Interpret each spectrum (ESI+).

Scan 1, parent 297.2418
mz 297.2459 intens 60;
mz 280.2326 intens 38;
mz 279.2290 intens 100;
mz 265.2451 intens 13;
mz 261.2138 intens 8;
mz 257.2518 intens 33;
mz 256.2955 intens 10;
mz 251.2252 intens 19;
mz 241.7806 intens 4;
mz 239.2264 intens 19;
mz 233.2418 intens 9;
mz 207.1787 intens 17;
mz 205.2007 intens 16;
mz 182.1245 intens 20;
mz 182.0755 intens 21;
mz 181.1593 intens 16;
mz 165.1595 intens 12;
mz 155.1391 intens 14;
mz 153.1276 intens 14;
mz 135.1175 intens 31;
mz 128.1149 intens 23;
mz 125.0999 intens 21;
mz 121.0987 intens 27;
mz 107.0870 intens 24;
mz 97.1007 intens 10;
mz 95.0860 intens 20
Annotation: By mass alone: 135.1175 C10H15+, 97.1007 C7H13+, 95.0860 C7H11+. Retention time: 6.5 min.

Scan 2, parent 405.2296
mz 405.2344 intens 12;
mz 403.3550 intens 4;
mz 403.2181 intens 3;
mz 387.2883 intens 3;
mz 374.2833 intens 2;
mz 326.2706 intens 13;
mz 325.2712 intens 100 (C18H38NaO3+ (SO3 lost));
mz 303.2829 intens 3;
mz 285.2258 intens 2;
mz 283.2733 intens 3;
mz 273.0390 intens 3;
mz 259.2026 intens 4;
mz 245.1295 intens 3;
mz 239.2369 intens 3;
mz 239.1594 intens 3;
mz 239.1470 intens 3;
mz 221.2224 intens 2;
mz 166.1665 intens 5;
mz 159.1132 intens 5;
mz 123.0423 intens 4;
mz 105.0329 intens 3;
mz 81.0682 intens 5
Annotation: Likely formula C18H38O6S ([M+Na]+, ion C18H38NaO6S+). A better scan would help confirm this. Estimated probability 0.88. Retention time: 6.5 min.
Chance of each structure for C18H38O6S [M+Na]+: 0.35 2-(2-tetradecoxyethoxy)ethyl hydrogen sulfate, CCCCCCCCCCCCCCOCCOCCOS(=O)(=O)O; 0.65 none of these

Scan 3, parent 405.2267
mz 403.3547 intens 11;
mz 403.1987 intens 5;
mz 367.2376 intens 3;
mz 364.0595 intens 6;
mz 326.2719 intens 22;
mz 325.2703 intens 100 (C18H38NaO3+ (SO3 lost));
mz 320.2335 intens 4;
mz 309.1960 intens 6;
mz 306.2332 intens 4;
mz 295.1964 intens 6;
mz 284.2546 intens 7;
mz 283.2604 intens 6;
mz 245.1933 intens 6 (C14H29OS+ (C4H9NaO5 lost));
mz 239.2364 intens 20 (C16H31O+ (C2H7NaO5S lost));
mz 227.2416 intens 7;
mz 205.1166 intens 5;
mz 179.1436 intens 8 (C12H19O+);
mz 165.0824 intens 5;
mz 159.1120 intens 8;
mz 127.1134 intens 12;
mz 123.1170 intens 6 (C9H15+);
mz 95.0863 intens 14 (C7H11+)
Annotation: Tentatively 2-(2-tetradecoxyethoxy)ethyl hydrogen sulfate, CCCCCCCCCCCCCCOCCOCCOS(=O)(=O)O or a related isomer (C18H38O6S, [M+Na]+). Class: Organic sulfuric acids and derivatives. A better scan would help confirm this. Estimated probability 0.50. Retention time: 6.5 min.
Chance of each structure for C18H38O6S [M+Na]+: 0.35 2-(2-tetradecoxyethoxy)ethyl hydrogen sulfate, CCCCCCCCCCCCCCOCCOCCOS(=O)(=O)O; 0.65 none of these

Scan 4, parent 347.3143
mz 347.3148 intens 26 (precursor);
mz 345.2247 intens 3;
mz 329.2618 intens 5;
mz 303.2850 intens 2;
mz 289.2471 intens 2;
mz 285.2781 intens 6 (C18H37O2+ (C2H6O2 lost));
mz 283.2623 intens 3;
mz 246.2178 intens 3;
mz 241.2460 intens 5;
mz 197.2222 intens 5;
mz 165.1252 intens 4;
mz 159.1152 intens 8;
mz 152.1001 intens 8;
mz 151.0968 intens 100 (C6H15O4+ (C14H28 lost));
mz 133.0837 intens 31;
mz 113.1327 intens 11 (C8H17+);
mz 111.1187 intens 5;
mz 111.0791 intens 5 (C7H11O+);
mz 99.1154 intens 5 (C7H15+);
mz 97.0976 intens 6;
mz 89.0617 intens 24;
mz 81.0685 intens 6 (C6H9+)
Annotation: Likely formula C20H42O4 ([M+H]+, ion C20H43O4+). A better scan would help confirm this. Estimated probability 0.87. Retention time: 6.5 min.
Chance of each structure for C20H42O4 [M+H]+: 0.31 2-[2-(2-tetradecoxyethoxy)ethoxy]ethanol, CCCCCCCCCCCCCCOCCOCCOCCO; 0.03 2-[2-(2-tetradecan-7-yloxyethoxy)ethoxy]ethanol, CCCCCCCC(CCCCCC)OCCOCCOCCO; 0.66 none of these

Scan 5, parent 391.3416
mz 391.3411 intens 100 (precursor);
mz 389.2631 intens 3;
mz 389.1843 intens 3;
mz 381.2694 intens 3;
mz 377.3267 intens 6 (C21H45O5+ (CH2 lost));
mz 375.1927 intens 3;
mz 371.3014 intens 3;
mz 348.3075 intens 2;
mz 335.2291 intens 3;
mz 334.1957 intens 3;
mz 333.1866 intens 3;
mz 331.2673 intens 3;
mz 307.2258 intens 2;
mz 303.2213 intens 4;
mz 286.2836 intens 4;
mz 285.2833 intens 8;
mz 265.1694 intens 3;
mz 221.1427 intens 3;
mz 197.2272 intens 9 (C14H29+ (C8H18O5 lost));
mz 196.1271 intens 4;
mz 195.1229 intens 82 (C8H19O5+ (C14H28 lost));
mz 177.1116 intens 23;
mz 173.0935 intens 5;
mz 164.1067 intens 6;
mz 163.1096 intens 3;
mz 141.1612 intens 5;
mz 133.0854 intens 24;
mz 121.0987 intens 4;
mz 113.1320 intens 4 (C8H17+);
mz 112.1185 intens 3;
mz 97.0992 intens 4;
mz 91.0747 intens 3 (C4H11O2+);
mz 89.0588 intens 28;
mz 85.1020 intens 4 (C6H13+)
Annotation: Likely formula C22H46O5 ([M+H]+, ion C22H47O5+). Class: Organooxygen compounds. Estimated probability 0.88. Retention time: 6.5 min.
Chance of each structure for C22H46O5 [M+H]+: 0.34 2-[2-[2-(2-tetradecoxyethoxy)ethoxy]ethoxy]ethanol, CCCCCCCCCCCCCCOCCOCCOCCOCCO; 0.66 none of these

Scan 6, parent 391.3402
mz 391.3407 intens 100 (precursor);
mz 389.2502 intens 3;
mz 377.2107 intens 2;
mz 373.0927 intens 1;
mz 333.1906 intens 2;
mz 309.1800 intens 2;
mz 304.3089 intens 3;
mz 289.1562 intens 2;
mz 287.2827 intens 2;
mz 285.2722 intens 8;
mz 279.2151 intens 1;
mz 279.1669 intens 3;
mz 253.1819 intens 4;
mz 232.1237 intens 3;
mz 225.0356 intens 3;
mz 224.0990 intens 3;
mz 222.1542 intens 2;
mz 221.1409 intens 2;
mz 197.2219 intens 4;
mz 196.1289 intens 13;
mz 195.1228 intens 51 (C8H19O5+ (C14H28 lost));
mz 184.0798 intens 3;
mz 179.1180 intens 2;
mz 177.1143 intens 12;
mz 151.0917 intens 2;
mz 149.0217 intens 3;
mz 141.1633 intens 1;
mz 133.0866 intens 18;
mz 126.1344 intens 3;
mz 113.1339 intens 3;
mz 111.1146 intens 3;
mz 107.0676 intens 2;
mz 99.1177 intens 3 (C7H15+);
mz 97.0987 intens 2;
mz 89.0581 intens 8;
mz 83.0897 intens 5
Annotation: Likely formula C22H46O5 ([M+H]+, ion C22H47O5+). A better scan would help confirm this. Estimated probability 0.86. Retention time: 6.6 min.
Chance of each structure for C22H46O5 [M+H]+: 0.31 2-[2-[2-(2-tetradecoxyethoxy)ethoxy]ethoxy]ethanol, CCCCCCCCCCCCCCOCCOCCOCCOCCO; 0.06 2-[2-[2-(2-tetradecan-6-yloxyethoxy)ethoxy]ethoxy]ethanol, CCCCCCCCC(CCCCC)OCCOCCOCCOCCO; 0.04 1-[2-[2-[2-(2-heptoxyethoxy)ethoxy]ethoxy]ethoxy]heptane, CCCCCCCOCCOCCOCCOCCOCCCCCCC; 0.04 1-[2-[2-[2-(2-hexoxyethoxy)ethoxy]ethoxy]ethoxy]octane, CCCCCCCCOCCOCCOCCOCCOCCCCCC; 0.04 2-[2-[2-(2-tetradecan-7-yloxyethoxy)ethoxy]ethoxy]ethanol, CCCCCCCC(CCCCCC)OCCOCCOCCOCCO; 0.51 none of these

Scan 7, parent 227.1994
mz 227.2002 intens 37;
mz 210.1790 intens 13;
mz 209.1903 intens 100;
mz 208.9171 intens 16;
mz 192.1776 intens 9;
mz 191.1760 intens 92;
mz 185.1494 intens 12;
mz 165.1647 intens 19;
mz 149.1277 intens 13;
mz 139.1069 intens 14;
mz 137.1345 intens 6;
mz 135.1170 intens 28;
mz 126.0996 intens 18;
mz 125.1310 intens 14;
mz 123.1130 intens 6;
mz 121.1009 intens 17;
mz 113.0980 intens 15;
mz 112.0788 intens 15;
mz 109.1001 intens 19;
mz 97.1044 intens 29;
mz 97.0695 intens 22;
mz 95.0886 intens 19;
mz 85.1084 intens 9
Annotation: Ion formula C14H27O2+; adduct and structure open. A better scan would help confirm this. Retention time: 6.6 min.

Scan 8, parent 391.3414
mz 391.3429 intens 100 (precursor);
mz 373.2365 intens 1;
mz 371.2944 intens 3;
mz 353.2363 intens 2;
mz 334.2964 intens 2;
mz 312.2843 intens 3;
mz 303.2917 intens 2;
mz 286.2869 intens 3;
mz 285.2775 intens 3 (C18H37O2+ (C4H10O3 lost));
mz 265.1829 intens 2;
mz 241.2494 intens 3;
mz 239.1562 intens 3;
mz 229.2091 intens 2;
mz 197.2268 intens 5 (C14H29+ (C8H18O5 lost));
mz 195.1225 intens 38 (C8H19O5+ (C14H28 lost));
mz 184.0698 intens 3;
mz 181.1040 intens 3;
mz 179.1071 intens 3;
mz 177.1107 intens 8;
mz 155.1792 intens 2 (C11H23+);
mz 153.1590 intens 2;
mz 150.1132 intens 4;
mz 149.0214 intens 3;
mz 134.0906 intens 1;
mz 133.0839 intens 23;
mz 127.1496 intens 6;
mz 118.0894 intens 2;
mz 113.1283 intens 2;
mz 107.0693 intens 3 (C4H11O3+);
mz 90.0615 intens 2;
mz 89.0599 intens 6
Annotation: Likely formula C22H46O5 ([M+H]+, ion C22H47O5+). A better scan would help confirm this. Estimated probability 0.86. Retention time: 6.6 min.
Chance of each structure for C22H46O5 [M+H]+: 0.31 2-[2-[2-(2-tetradecoxyethoxy)ethoxy]ethoxy]ethanol, CCCCCCCCCCCCCCOCCOCCOCCOCCO; 0.06 2-[2-[2-(2-tetradecan-6-yloxyethoxy)ethoxy]ethoxy]ethanol, CCCCCCCCC(CCCCC)OCCOCCOCCOCCO; 0.04 1-[2-[2-[2-(2-heptoxyethoxy)ethoxy]ethoxy]ethoxy]heptane, CCCCCCCOCCOCCOCCOCCOCCCCCCC; 0.04 1-[2-[2-[2-(2-hexoxyethoxy)ethoxy]ethoxy]ethoxy]octane, CCCCCCCCOCCOCCOCCOCCOCCCCCC; 0.04 2-[2-[2-(2-tetradecan-7-yloxyethoxy)ethoxy]ethoxy]ethanol, CCCCCCCC(CCCCCC)OCCOCCOCCOCCO; 0.51 none of these

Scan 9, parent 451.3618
mz 451.3605 intens 100 (precursor);
mz 436.3717 intens 4;
mz 435.3870 intens 4;
mz 435.3682 intens 3;
mz 433.2932 intens 2;
mz 407.3444 intens 9;
mz 364.3087 intens 2;
mz 363.3051 intens 3;
mz 319.2818 intens 2 (C18H39O4+ (C6H12O3 lost));
mz 311.2567 intens 2;
mz 301.2776 intens 18;
mz 299.1815 intens 2;
mz 284.1789 intens 13;
mz 283.1760 intens 43 (C12H27O7+ (C12H24 lost));
mz 257.2480 intens 15 (C16H33O2+ (C8H18O5 lost));
mz 253.1569 intens 4;
mz 239.1450 intens 4;
mz 221.1334 intens 8;
mz 214.2203 intens 2;
mz 213.2153 intens 6;
mz 195.1211 intens 11 (C8H19O5+);
mz 188.1478 intens 2;
mz 177.1117 intens 28;
mz 175.0917 intens 2;
mz 169.1934 intens 3 (C12H25+);
mz 163.0737 intens 3;
mz 134.0854 intens 3;
mz 133.0851 intens 30;
mz 127.1474 intens 4 (C9H19+);
mz 119.0890 intens 3;
mz 117.0896 intens 5 (C6H13O2+);
mz 113.1343 intens 6;
mz 100.0847 intens 4;
mz 99.1151 intens 3;
mz 97.1034 intens 4;
mz 89.0597 intens 13
Annotation: Likely formula C24H50O7 ([M+H]+, ion C24H51O7+). Class: Organooxygen compounds. Estimated probability 0.86. Retention time: 6.7 min.
Chance of each structure for C24H50O7 [M+H]+: 0.38 Hexaethylene glycol monododecyl ether, CCCCCCCCCCCCOCCOCCOCCOCCOCCOCCO; 0.06 CCCCCCCCCCCCC(O)COCCOCCOCCOCCOCCO; 0.03 CCCCCCCCOCCOCCOCCOCCOCCOCCCCCCO; 0.53 none of these

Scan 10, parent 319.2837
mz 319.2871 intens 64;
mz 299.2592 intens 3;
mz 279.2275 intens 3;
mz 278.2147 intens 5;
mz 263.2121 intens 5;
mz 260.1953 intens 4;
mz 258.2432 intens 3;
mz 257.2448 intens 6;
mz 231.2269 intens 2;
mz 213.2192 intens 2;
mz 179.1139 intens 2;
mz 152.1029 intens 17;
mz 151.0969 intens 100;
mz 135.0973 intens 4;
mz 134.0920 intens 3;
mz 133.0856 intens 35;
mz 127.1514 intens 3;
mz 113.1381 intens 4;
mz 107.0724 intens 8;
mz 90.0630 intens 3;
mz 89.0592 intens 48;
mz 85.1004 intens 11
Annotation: Tentative formulas, best first: C18H39O4+ 0.63. If right, neutral C18H38O4, [M+H]+. Assuming C18H39O4+: main product ions: 151.0969 C6H15O4+, 85.1004 C6H13+. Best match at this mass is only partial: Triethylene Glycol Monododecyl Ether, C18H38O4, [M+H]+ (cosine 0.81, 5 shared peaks). Retention time: 6.7 min.

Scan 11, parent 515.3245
mz 437.3724 intens 3;
mz 436.3701 intens 24;
mz 435.3672 intens 100 (C24H51O6+ (SO3 lost));
mz 329.3033 intens 2;
mz 285.2777 intens 2;
mz 239.1485 intens 14 (C10H23O6+);
mz 177.1095 intens 4;
mz 133.0862 intens 9 (C6H13O3+);
mz 89.0591 intens 3
Annotation: Tentatively CCCCCCCCCCCCCCOCCOCCOCCOCCOCCOS(=O)(=O)O or a related isomer (C24H50O9S, [M+H]+). Estimated probability 0.62. Retention time: 6.7 min.
Chance of each structure for C24H50O9S [M+H]+: 0.62 CCCCCCCCCCCCCCOCCOCCOCCOCCOCCOS(=O)(=O)O; 0.38 none of these

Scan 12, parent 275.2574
mz 275.2597 intens 21 (precursor);
mz 213.2204 intens 4;
mz 191.1734 intens 2;
mz 169.1945 intens 4;
mz 125.0785 intens 3;
mz 113.1355 intens 5;
mz 111.1204 intens 3;
mz 108.0760 intens 8;
mz 107.0699 intens 100 (C4H11O3+ (C12H24 lost));
mz 89.0610 intens 15
Annotation: Tentatively 2-(2-dodecoxyethoxy)ethanol, CCCCCCCCCCCCOCCOCCO or a related isomer (C16H34O3, [M+H]+). A better scan would help confirm this. Estimated probability 0.62. Retention time: 6.7 min.
Chance of each structure for C16H34O3 [M+H]+: 0.62 2-(2-dodecoxyethoxy)ethanol, CCCCCCCCCCCCOCCOCCO; 0.38 none of these

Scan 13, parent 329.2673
mz 329.2707 intens 21 (precursor);
mz 327.2084 intens 8;
mz 311.2525 intens 25;
mz 259.9639 intens 6;
mz 256.2920 intens 2;
mz 255.2304 intens 32 (C16H31O2+ (C3H6O2 lost));
mz 251.0045 intens 7;
mz 238.2234 intens 31;
mz 237.2204 intens 100 (C16H29O+ (C3H8O3 lost));
mz 231.2113 intens 5 (C17H27+ (C2H10O4 lost));
mz 219.7594 intens 6;
mz 219.2079 intens 27;
mz 219.0574 intens 7;
mz 163.1471 intens 15 (C12H19+ (C7H18O4 lost));
mz 157.1224 intens 7 (C9H17O2+ (C10H20O2 lost));
mz 153.1304 intens 11;
mz 149.1304 intens 7;
mz 141.1531 intens 8;
mz 139.1505 intens 7;
mz 135.1138 intens 20;
mz 123.1180 intens 16 (C9H15+);
mz 121.0981 intens 8;
mz 118.0854 intens 4;
mz 97.1014 intens 22 (C7H13+);
mz 97.0634 intens 8 (C6H9O+);
mz 95.0818 intens 7;
mz 91.0532 intens 12 (C7H7+)
Annotation: Likely the lipid MG 16:1 (C19H36O4, [M+H]+). Estimated probability 0.75. Retention time: 6.7 min.

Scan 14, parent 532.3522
mz 499.3049 intens 3;
mz 457.3522 intens 9;
mz 454.3968 intens 6;
mz 453.3966 intens 19;
mz 452.3939 intens 75;
mz 451.3030 intens 3;
mz 437.3905 intens 4;
mz 436.3685 intens 21;
mz 435.3651 intens 100 (C24H51O6+ (H3NO3S lost));
mz 393.2978 intens 3;
mz 391.3365 intens 6;
mz 379.2922 intens 3;
mz 375.2140 intens 3;
mz 337.2126 intens 3;
mz 333.2559 intens 3;
mz 332.1848 intens 3;
mz 321.2396 intens 3;
mz 285.2906 intens 4;
mz 262.1835 intens 4;
mz 255.2357 intens 3;
mz 239.1484 intens 16 (C10H23O6+);
mz 188.1078 intens 3;
mz 187.1382 intens 5;
mz 177.1139 intens 14;
mz 175.1494 intens 5;
mz 141.1649 intens 5 (C10H21+);
mz 133.0869 intens 21 (C6H13O3+);
mz 127.1477 intens 4;
mz 127.1134 intens 3;
mz 119.0878 intens 3;
mz 117.0897 intens 5 (C6H13O2+);
mz 105.0708 intens 3;
mz 97.0998 intens 9 (C7H13+);
mz 90.0652 intens 4;
mz 89.0604 intens 3;
mz 83.0851 intens 6 (C6H11+)
Annotation: Tentatively CCCCCCCCCCCCCCOCCOCCOCCOCCOCCOS(=O)(=O)O or a related isomer (C24H50O9S, [M+NH4]+). Estimated probability 0.50. Retention time: 6.8 min.
Chance of each structure for C24H50O9S [M+NH4]+: 0.50 CCCCCCCCCCCCCCOCCOCCOCCOCCOCCOS(=O)(=O)O; 0.50 none of these

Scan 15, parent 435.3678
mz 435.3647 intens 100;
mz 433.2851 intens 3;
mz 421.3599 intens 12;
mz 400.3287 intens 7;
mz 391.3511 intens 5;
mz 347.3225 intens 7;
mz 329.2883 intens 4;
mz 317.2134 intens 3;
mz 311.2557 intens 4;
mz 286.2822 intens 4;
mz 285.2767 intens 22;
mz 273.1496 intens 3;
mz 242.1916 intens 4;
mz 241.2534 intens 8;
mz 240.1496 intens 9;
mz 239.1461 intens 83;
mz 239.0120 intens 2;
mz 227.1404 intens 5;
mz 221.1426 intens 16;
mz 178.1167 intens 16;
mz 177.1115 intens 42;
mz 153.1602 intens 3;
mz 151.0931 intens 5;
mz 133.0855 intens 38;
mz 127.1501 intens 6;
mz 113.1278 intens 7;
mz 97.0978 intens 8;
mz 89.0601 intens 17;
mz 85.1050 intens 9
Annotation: Likely formula C24H50O6 ([M+H]+, ion C24H51O6+). Retention time: 6.8 min.

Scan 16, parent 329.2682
mz 329.2677 intens 38 (precursor);
mz 312.2656 intens 8;
mz 311.2568 intens 61 (C19H35O3+ (H2O lost));
mz 304.0518 intens 3;
mz 273.2325 intens 6;
mz 257.2419 intens 6;
mz 256.2395 intens 7;
mz 255.2345 intens 32;
mz 239.1454 intens 3;
mz 238.2236 intens 26;
mz 237.2203 intens 100 (C16H29O+ (C3H8O3 lost));
mz 233.1832 intens 3;
mz 220.2098 intens 26;
mz 219.2108 intens 77 (C16H27+ (C3H10O4 lost));
mz 188.1502 intens 4;
mz 177.1635 intens 5 (C13H21+ (C6H16O4 lost));
mz 159.1194 intens 6;
mz 158.1251 intens 4;
mz 157.1140 intens 4;
mz 151.1485 intens 4;
mz 149.1281 intens 7;
mz 138.1404 intens 5;
mz 135.1152 intens 20;
mz 134.9268 intens 3;
mz 125.1289 intens 7;
mz 124.1199 intens 4;
mz 123.1164 intens 6 (C9H15+);
mz 122.1067 intens 6;
mz 121.1014 intens 18 (C9H13+);
mz 121.0763 intens 5;
mz 115.1126 intens 4;
mz 111.0782 intens 8;
mz 109.0991 intens 7;
mz 97.0640 intens 7 (C6H9O+);
mz 95.0832 intens 9;
mz 93.0683 intens 4
Annotation: Likely the lipid MG 16:1 (C19H36O4, [M+H]+). Estimated probability 0.76. Retention time: 6.8 min.

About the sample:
Sample origin: Homo sapiens
Instrument: maXis
Preparation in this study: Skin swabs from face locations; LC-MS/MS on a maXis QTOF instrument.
Sample metadata: material: facial skin swab; time: day 1, 24 hours after first use; treatment: Colgate facial cleanser
Study: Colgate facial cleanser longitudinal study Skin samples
